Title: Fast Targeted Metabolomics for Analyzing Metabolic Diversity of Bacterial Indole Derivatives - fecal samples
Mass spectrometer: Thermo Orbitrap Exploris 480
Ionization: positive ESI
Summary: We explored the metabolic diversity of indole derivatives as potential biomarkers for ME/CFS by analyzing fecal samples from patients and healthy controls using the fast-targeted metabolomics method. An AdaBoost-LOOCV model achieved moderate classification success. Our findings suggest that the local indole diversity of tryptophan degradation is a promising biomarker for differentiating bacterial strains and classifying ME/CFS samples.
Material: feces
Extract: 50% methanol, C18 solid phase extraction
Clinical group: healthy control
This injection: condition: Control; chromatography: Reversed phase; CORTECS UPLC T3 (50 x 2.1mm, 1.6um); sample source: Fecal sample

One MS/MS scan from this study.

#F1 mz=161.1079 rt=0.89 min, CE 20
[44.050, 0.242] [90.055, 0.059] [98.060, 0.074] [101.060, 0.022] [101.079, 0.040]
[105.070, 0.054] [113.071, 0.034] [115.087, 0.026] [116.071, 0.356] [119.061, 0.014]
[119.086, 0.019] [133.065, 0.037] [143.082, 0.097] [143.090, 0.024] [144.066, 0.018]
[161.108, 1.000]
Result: Ion formula C10H13N2+; adduct and structure open. This scan alone may not settle the call.
